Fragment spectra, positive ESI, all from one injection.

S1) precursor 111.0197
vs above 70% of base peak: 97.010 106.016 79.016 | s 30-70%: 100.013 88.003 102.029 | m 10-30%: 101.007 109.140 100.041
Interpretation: Best ion formula, uncertain: C2H8O3P+. This scan alone may not settle the call. Some main peaks are unassigned, so the spectrum may be mixed. Retention 7.3 min.

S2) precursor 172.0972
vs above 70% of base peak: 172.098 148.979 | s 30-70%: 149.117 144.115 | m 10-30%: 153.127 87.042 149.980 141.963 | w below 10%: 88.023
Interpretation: Best ion formula, uncertain: C8H14NO3+. This scan alone may not settle the call. Some main peaks are unassigned, so the spectrum may be mixed. Retention 7.4 min.

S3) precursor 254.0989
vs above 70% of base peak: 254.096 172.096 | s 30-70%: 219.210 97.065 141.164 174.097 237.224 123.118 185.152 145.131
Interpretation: Formula: undetermined. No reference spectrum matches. Retention 7.5 min.

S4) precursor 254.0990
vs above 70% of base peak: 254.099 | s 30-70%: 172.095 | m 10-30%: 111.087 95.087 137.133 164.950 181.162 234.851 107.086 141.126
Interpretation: Best ion formula, uncertain: C10H17NNaO5+. This scan alone may not settle the call. Retention 7.5 min.

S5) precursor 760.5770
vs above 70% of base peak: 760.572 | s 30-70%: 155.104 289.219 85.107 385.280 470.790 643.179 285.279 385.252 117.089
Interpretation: Best ion formula, uncertain: C38H82NO13+. This scan alone may not settle the call. Some main peaks are unassigned, so the spectrum may be mixed. Retention 7.5 min.

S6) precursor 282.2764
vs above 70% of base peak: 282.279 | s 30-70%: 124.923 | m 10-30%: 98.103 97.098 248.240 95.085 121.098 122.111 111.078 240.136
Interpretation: Ion formula C18H36NO+; adduct and structure open. This scan alone may not settle the call. Some main peaks are unassigned, so the spectrum may be mixed. Retention 7.5 min.

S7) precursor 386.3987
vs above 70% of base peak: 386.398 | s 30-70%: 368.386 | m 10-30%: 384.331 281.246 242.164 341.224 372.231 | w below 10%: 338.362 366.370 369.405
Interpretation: Best ion formula, uncertain: C24H52NO2+. Retention 7.5 min.

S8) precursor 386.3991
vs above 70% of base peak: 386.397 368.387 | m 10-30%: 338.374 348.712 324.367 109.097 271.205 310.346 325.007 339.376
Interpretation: Best ion formula, uncertain: C24H52NO2+. Some main peaks are unassigned, so the spectrum may be mixed. Retention 7.5 min.

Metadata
Organism: Homo sapiens
Acquired on: maXis
Time: week 0
Clinical group: healthy
Method: C18 positive ESI, maXis Q-TOF
Material: skin swab, Foot
Treatment: personal products before study
Title: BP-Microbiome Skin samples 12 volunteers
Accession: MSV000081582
